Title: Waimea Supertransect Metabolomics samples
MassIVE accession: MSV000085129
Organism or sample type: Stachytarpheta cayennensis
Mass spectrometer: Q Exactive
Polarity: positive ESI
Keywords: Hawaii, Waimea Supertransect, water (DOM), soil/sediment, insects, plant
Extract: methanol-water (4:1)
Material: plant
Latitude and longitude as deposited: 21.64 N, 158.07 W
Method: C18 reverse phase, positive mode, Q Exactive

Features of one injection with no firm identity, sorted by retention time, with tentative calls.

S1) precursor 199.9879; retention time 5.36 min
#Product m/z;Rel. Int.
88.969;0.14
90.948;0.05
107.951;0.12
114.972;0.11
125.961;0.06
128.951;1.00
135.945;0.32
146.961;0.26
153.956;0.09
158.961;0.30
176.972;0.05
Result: Likely inorganic or metal-containing ion.

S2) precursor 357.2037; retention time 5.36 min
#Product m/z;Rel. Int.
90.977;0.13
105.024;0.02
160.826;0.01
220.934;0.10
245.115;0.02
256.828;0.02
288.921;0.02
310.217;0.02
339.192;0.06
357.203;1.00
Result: Ion formula probably C20H30NaO4+.

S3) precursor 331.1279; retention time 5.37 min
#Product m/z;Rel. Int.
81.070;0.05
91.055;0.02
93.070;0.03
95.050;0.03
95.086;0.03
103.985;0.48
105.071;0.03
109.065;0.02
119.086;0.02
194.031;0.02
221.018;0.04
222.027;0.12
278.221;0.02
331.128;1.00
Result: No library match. No confident formula. Low-mass fragments fit 105.071 C8H9+, 95.086 C7H11+, 93.070 C7H9+, 91.055 C7H7+, 81.070 C6H9+.

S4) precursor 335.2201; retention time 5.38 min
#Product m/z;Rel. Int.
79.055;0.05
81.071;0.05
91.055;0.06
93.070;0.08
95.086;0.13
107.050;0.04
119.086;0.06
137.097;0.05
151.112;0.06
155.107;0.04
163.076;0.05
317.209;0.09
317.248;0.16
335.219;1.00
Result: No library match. No confident formula. Low-mass fragments fit 155.107 C9H15O2+, 151.112 C10H15O+, 137.097 C9H13O+, 119.086 C9H11+, 107.050 C7H7O+, 95.086 C7H11+, 93.070 C7H9+, 91.055 C7H7+, 81.071 C6H9+, 79.055 C6H7+. Possible markers: 91.055 (benzyl or tropylium).

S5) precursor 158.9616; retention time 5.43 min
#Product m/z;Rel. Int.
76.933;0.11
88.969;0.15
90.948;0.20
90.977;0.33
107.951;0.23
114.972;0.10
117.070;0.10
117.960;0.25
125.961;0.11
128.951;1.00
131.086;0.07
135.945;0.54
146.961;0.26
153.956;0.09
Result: Likely inorganic or metal-containing ion.

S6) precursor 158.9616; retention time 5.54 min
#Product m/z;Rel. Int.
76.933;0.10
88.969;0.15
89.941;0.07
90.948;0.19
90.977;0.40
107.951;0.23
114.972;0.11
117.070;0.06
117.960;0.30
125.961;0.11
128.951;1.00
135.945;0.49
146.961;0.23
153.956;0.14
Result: Likely inorganic or metal-containing ion.

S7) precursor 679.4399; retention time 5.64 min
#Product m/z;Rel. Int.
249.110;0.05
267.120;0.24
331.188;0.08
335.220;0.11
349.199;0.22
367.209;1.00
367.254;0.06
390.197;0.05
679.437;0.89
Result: Ion C36H64NaO10+, likely [M+Na]+ of C36H64O10; structure open. A better scan would help confirm this.
Peak formulas, by exact mass: m/z 249.110 C12H18NaO4+; m/z 267.120 C12H20NaO5+; m/z 331.188 C18H28NaO4+; m/z 335.220 C18H32NaO4+; m/z 349.199 C18H30NaO5+; m/z 367.209 C18H32NaO6+; m/z 679.437 C36H64NaO10+ (precursor)

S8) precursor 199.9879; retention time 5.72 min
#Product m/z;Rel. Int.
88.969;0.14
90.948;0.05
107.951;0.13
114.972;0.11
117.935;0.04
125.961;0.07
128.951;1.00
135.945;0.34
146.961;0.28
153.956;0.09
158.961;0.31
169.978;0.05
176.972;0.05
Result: Likely inorganic or metal-containing ion.

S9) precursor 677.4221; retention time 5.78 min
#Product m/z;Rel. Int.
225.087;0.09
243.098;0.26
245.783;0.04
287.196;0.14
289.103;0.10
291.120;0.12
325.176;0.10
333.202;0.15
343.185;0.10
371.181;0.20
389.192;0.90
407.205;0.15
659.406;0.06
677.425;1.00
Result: Ion formula probably C36H62NaO10+. A better scan would help confirm this.

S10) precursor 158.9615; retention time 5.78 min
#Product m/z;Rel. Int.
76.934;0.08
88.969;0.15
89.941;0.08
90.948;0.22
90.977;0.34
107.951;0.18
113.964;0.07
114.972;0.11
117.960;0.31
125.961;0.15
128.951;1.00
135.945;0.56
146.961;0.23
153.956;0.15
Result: Likely inorganic or metal-containing ion.

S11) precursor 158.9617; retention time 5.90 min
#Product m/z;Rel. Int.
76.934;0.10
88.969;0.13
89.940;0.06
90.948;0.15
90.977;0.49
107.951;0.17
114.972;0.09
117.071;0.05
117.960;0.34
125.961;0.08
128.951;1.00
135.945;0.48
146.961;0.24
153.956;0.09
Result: Likely inorganic or metal-containing ion.

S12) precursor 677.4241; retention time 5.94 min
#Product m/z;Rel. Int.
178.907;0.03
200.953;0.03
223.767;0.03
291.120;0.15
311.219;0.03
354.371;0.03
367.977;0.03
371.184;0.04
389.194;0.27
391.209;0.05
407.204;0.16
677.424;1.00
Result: Ion C36H62NaO10+, likely [M+Na]+ of C36H62O10; structure open.
Peak formulas, by exact mass: m/z 291.120 C14H20NaO5+; m/z 311.219 C16H32NaO4+; m/z 371.184 C20H28NaO5+; m/z 389.194 C20H30NaO6+; m/z 391.209 C20H32NaO6+; m/z 407.204 C20H32NaO7+; m/z 677.424 C36H62NaO10+ (precursor)

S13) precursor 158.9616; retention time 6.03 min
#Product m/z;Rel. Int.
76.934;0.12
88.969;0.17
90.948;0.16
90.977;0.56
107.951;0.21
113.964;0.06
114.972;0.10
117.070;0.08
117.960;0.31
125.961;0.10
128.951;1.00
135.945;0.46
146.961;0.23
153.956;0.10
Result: Likely inorganic or metal-containing ion.

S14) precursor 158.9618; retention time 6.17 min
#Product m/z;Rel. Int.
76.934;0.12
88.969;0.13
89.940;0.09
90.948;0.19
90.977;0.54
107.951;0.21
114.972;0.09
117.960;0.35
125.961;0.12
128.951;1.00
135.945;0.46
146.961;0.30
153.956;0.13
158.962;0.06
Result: Likely inorganic or metal-containing ion.

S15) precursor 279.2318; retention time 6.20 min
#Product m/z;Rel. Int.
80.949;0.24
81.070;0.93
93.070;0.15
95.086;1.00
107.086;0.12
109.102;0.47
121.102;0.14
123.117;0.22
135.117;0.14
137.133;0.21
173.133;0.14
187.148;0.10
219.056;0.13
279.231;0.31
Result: Probably FA 18:3, C18H30O2, as [M+H]+.
Peak formulas, by exact mass: m/z 81.070 C6H9+ (C12H22O2 lost); m/z 93.070 C7H9+ (C11H22O2 lost); m/z 95.086 C7H11+ (C11H20O2 lost); m/z 107.086 C8H11+ (C10H20O2 lost); m/z 109.102 C8H13+ (C10H18O2 lost); m/z 121.102 C9H13+ (C9H18O2 lost); m/z 123.117 C9H15+ (C9H16O2 lost); m/z 135.117 C10H15+ (C8H16O2 lost); m/z 137.133 C10H17+ (C8H14O2 lost); m/z 279.231 C18H31O2+ (precursor)

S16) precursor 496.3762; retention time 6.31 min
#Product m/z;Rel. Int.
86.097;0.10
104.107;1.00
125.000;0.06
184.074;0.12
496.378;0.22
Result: Probably LPC O-17:0, C25H54NO6P, as [M+H]+.
Peak formulas, by exact mass: m/z 86.097 C5H12N+; m/z 104.107 C5H14NO+; m/z 125.000 C2H6O4P+; m/z 184.074 C5H15NO4P+; m/z 496.378 C25H55NO6P+ (precursor)

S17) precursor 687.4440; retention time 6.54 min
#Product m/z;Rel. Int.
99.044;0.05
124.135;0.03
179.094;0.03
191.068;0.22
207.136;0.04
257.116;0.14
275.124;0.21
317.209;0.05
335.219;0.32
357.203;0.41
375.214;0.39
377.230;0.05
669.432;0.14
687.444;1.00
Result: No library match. No confident formula. Low-mass fragments fit 99.044 C5H7O2+.

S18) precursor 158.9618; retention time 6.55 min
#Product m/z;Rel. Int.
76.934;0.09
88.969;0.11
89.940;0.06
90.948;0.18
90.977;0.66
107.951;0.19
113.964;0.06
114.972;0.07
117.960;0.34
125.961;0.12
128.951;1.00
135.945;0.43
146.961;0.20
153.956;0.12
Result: Likely inorganic or metal-containing ion.

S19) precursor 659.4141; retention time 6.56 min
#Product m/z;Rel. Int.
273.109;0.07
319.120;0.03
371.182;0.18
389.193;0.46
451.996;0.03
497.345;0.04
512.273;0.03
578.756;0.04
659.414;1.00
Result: Ion formula probably C36H60NaO9+. This ion alone may not settle the call.
Peak formulas, by exact mass: m/z 319.120 C17H19O6+; m/z 389.193 C20H30NaO6+; m/z 497.345 C26H50NaO7+ (C10H10O2 lost); m/z 659.414 C36H60NaO9+ (precursor)

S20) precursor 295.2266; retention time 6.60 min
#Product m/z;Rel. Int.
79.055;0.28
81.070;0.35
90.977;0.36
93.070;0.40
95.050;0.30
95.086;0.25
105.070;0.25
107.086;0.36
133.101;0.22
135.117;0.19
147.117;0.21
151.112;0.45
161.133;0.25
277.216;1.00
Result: A weak lead: FA 18:3;O, C18H30O3, [M+H]+.
Peak formulas, by exact mass: m/z 79.055 C6H7+; m/z 81.070 C6H9+; m/z 93.070 C7H9+; m/z 95.050 C6H7O+; m/z 95.086 C7H11+; m/z 105.070 C8H9+ (C10H22O3 lost); m/z 107.086 C8H11+ (C10H20O3 lost); m/z 133.101 C10H13+ (C8H18O3 lost); m/z 135.117 C10H15+ (C8H16O3 lost); m/z 147.117 C11H15+ (C7H16O3 lost); m/z 151.112 C10H15O+ (C8H16O2 lost); m/z 161.133 C12H17+ (C6H14O3 lost); m/z 277.216 C18H29O2+ (H2O lost)

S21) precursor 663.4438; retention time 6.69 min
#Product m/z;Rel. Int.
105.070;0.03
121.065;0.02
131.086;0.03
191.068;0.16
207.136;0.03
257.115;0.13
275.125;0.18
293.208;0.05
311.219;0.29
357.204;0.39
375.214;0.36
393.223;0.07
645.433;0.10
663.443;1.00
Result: Ion C36H64NaO9+, likely [M+Na]+ of C36H64O9; structure open.
Peak formulas, by exact mass: m/z 105.070 C8H9+; m/z 121.065 C8H9O+; m/z 131.086 C10H11+; m/z 191.068 C9H12NaO3+; m/z 207.136 C11H20NaO2+; m/z 257.115 C14H18NaO3+; m/z 275.125 C14H20NaO4+; m/z 311.219 C16H32NaO4+; m/z 357.204 C20H30NaO4+; m/z 375.214 C20H32NaO5+; m/z 645.433 C36H62NaO8+ (H2O lost); m/z 663.443 C36H64NaO9+ (precursor)

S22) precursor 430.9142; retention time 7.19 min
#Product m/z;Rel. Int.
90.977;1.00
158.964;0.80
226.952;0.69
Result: Probably not a sample metabolite as such: salt cluster ion, C6H6O12Na7+.

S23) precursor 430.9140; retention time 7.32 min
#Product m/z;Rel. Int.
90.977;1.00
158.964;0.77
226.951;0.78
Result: Probably not a sample metabolite as such: salt cluster ion, C6H6O12Na7+.

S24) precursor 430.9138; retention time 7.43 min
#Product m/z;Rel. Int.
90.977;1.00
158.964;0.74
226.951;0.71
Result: Probably not a sample metabolite as such: salt cluster ion, C6H6O12Na7+.

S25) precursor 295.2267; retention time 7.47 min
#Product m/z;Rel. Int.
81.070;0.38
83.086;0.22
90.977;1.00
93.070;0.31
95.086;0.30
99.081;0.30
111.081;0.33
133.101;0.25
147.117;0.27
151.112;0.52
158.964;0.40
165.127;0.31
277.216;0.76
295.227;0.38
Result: The ion is C18H31O3+.
Peak formulas, by exact mass: m/z 81.070 C6H9+; m/z 83.086 C6H11+; m/z 93.070 C7H9+; m/z 95.086 C7H11+; m/z 99.081 C6H11O+ (C12H20O2 lost); m/z 111.081 C7H11O+ (C11H20O2 lost); m/z 133.101 C10H13+ (C8H18O3 lost); m/z 147.117 C11H15+ (C7H16O3 lost); m/z 151.112 C10H15O+ (C8H16O2 lost); m/z 165.127 C11H17O+ (C7H14O2 lost); m/z 277.216 C18H29O2+ (H2O lost); m/z 295.227 C18H31O3+ (precursor)

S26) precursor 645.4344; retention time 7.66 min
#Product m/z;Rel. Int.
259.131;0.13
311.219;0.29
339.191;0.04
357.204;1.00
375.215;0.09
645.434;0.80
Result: [M+Na]+ of C36H62O8; a weak lead is CCCCCCCCCCCCC(=O)OC(CO)COC(=O)CCCC=CCC1C(=O)CC(O)C1C=CC(O)CCCCC or something close to it. Class: Fatty Acyls.
Peak formulas, by exact mass: m/z 259.131 C14H20NaO3+; m/z 311.219 C16H32NaO4+; m/z 357.204 C20H30NaO4+; m/z 375.215 C20H32NaO5+; m/z 645.434 C36H62NaO8+ (precursor)

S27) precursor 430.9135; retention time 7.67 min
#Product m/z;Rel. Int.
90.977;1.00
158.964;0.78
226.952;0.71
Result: Probably not a sample metabolite as such: salt cluster ion, C6H6O12Na7+.

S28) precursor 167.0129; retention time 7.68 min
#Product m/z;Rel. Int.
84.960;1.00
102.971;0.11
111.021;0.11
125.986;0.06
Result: Likely inorganic or metal-containing ion.

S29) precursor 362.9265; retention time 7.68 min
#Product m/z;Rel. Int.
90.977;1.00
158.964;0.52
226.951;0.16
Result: Probably not a sample metabolite as such: salt cluster ion, C5H5O10Na6+.
